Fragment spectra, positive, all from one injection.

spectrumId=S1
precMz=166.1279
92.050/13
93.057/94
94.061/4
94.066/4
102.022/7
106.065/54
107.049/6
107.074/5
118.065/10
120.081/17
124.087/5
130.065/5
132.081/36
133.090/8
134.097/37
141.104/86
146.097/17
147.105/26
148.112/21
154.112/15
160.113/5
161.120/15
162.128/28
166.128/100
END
Not annotated. Eluted at 358 s.

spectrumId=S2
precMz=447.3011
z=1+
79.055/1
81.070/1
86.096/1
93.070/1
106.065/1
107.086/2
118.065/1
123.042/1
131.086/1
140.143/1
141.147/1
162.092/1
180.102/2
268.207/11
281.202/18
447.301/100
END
Ion formula probably C29H39N2O2+. Estimated probability 0.65. Eluted at 375 s.
Peak assignments: 447.301 C29H39N2O2+ precursor; 281.202 C19H25N2+ loss of C10H14O2; 268.207 C19H26N+ loss of C10H13NO2; 180.102 C10H14NO2+; 162.092 C10H12NO+; 140.143 C9H18N+; 131.086 C10H11+; 118.065 C8H8N+; 107.086 C8H11+; 106.065 C7H8N+; 93.070 C7H9+; 86.096 C5H12N+; 81.070 C6H9+; 79.055 C6H7+

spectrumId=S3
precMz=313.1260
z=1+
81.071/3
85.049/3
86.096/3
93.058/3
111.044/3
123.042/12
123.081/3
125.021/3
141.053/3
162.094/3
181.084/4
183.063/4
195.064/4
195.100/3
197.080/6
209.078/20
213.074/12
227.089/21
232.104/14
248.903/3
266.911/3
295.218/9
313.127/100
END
Mass differences fit C5H8O4 to 181.084. Small ions: 111.044 C6H7O2+, 86.096 C5H12N+. Eluted at 349 s.

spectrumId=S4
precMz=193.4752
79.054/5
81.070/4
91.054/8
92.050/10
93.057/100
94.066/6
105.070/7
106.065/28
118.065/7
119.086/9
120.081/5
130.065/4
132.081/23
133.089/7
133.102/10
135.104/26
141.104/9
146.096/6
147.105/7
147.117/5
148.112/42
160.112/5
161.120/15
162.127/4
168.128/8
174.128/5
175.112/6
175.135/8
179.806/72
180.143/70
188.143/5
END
No annotation. Eluted at 413 s.

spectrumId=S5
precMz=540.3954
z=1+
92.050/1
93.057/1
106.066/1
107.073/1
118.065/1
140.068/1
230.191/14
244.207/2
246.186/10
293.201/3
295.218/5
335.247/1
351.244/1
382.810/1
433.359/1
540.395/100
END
Formula candidates: C36H50N3O+ (score 0.28, explains 85%). Small ions: 118.065 C8H8N+, 92.050 C6H6N+. Eluted at 373 s.

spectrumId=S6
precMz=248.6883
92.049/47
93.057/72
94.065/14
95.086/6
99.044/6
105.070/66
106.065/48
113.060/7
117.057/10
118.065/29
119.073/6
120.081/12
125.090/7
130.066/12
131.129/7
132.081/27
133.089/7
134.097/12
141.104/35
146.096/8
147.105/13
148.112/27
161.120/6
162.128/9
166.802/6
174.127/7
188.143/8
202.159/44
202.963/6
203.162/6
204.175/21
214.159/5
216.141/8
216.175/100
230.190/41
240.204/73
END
No annotation. Eluted at 366 s.

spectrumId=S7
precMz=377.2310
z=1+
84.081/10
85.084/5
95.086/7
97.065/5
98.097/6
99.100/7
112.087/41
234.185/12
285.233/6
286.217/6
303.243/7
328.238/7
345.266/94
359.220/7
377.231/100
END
Small ions: 112.087 C5H10N3+, 98.097 C6H12N+, 97.065 C6H9O+, 95.086 C7H11+, 84.081 C5H10N+. Eluted at 495 s.

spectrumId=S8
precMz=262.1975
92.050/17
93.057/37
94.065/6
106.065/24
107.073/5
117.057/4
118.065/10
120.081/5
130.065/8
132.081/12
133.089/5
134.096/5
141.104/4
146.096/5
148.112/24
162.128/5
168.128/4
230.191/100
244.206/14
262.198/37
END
No confident match or formula. Eluted at 403 s.

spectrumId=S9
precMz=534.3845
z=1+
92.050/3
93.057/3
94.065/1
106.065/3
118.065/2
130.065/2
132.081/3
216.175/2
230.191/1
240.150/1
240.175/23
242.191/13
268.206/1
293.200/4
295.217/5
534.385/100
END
Small ions: 132.081 C9H10N+, 130.065 C9H8N+, 118.065 C8H8N+, 106.065 C7H8N+, 94.065 C6H8N+, 92.050 C6H6N+. Eluted at 392 s.

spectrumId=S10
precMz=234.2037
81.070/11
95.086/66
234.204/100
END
Unassigned. Eluted at 400 s.

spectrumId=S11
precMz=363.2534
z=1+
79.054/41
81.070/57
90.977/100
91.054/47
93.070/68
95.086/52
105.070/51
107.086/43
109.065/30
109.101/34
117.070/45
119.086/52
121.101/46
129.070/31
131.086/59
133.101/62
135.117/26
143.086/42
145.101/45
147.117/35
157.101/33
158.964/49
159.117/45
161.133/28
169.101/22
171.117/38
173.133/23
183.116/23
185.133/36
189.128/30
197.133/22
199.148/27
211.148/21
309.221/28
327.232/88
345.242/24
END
The ion is C22H35O4+. Estimated probability 1.00. Eluted at 522 s.
Peak assignments: 345.242 C22H33O3+ loss of H2O; 327.232 C22H31O2+ loss of 2 H2O; 309.221 C22H29O+ loss of 3 H2O; 199.148 C15H19+ loss of C7H16O4; 197.133 C15H17+ loss of C7H18O4; 189.128 C13H17O+ loss of C9H18O3; 185.133 C14H17+ loss of C8H18O4; 183.116 C14H15+ loss of C8H20O4; 173.133 C13H17+ loss of C9H18O4; 171.117 C13H15+ loss of C9H20O4; 169.101 C13H13+ loss of C9H22O4; 161.133 C12H17+; 159.117 C12H15+; 157.101 C12H13+; 147.117 C11H15+; 145.101 C11H13+; 143.086 C11H11+; 135.117 C10H15+; 133.101 C10H13+; 131.086 C10H11+; 129.070 C10H9+; 121.101 C9H13+; 119.086 C9H11+; 117.070 C9H9+; 109.101 C8H13+; 109.065 C7H9O+; 107.086 C8H11+; 105.070 C8H9+; 95.086 C7H11+; 93.070 C7H9+; 91.054 C7H7+; 81.070 C6H9+; 79.054 C6H7+

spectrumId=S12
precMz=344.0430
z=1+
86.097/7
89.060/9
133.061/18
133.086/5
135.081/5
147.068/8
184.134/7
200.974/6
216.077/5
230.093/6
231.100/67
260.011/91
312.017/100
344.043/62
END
Mass differences fit CH4O to 312.017. Small ions: 89.060 C4H9O2+, 86.097 C5H12N+. Eluted at 340 s.

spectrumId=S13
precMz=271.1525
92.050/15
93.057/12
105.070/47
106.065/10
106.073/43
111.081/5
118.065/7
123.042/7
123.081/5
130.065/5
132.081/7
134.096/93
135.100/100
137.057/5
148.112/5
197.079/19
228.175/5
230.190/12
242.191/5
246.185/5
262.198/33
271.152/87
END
The ion is C17H20NO2+. What was isolated is the M+1 isotope of that ion. Eluted at 326 s.

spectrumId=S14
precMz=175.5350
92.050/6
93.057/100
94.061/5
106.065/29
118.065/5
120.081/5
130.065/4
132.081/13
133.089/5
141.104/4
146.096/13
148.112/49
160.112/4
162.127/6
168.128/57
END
No confident match or formula. Eluted at 412 s.

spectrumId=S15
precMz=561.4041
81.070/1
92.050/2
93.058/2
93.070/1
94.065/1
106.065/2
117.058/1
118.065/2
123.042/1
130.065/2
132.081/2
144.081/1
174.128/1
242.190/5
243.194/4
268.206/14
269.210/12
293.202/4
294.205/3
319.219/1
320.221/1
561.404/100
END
Small ions: 144.081 C10H10N+, 132.081 C9H10N+, 130.065 C9H8N+, 118.065 C8H8N+, 106.065 C7H8N+, 94.065 C6H8N+, 93.070 C7H9+, 92.050 C6H6N+. Eluted at 450 s.

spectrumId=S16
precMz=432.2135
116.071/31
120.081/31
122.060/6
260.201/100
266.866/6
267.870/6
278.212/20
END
Formula candidates: C22H30N3O6+ (score 0.78, explains 83%). If right, neutral C22H29N3O6, [M+H]+. Under C22H30N3O6+: assigned ions: 260.201 C17H26NO+, 122.060 C7H8NO+, 120.081 C8H10N+, 116.071 C5H10NO2+. Eluted at 408 s.

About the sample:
Study organism: Coral
Mass spectrometer: Q Exactive
Dataset: Coral Organelles
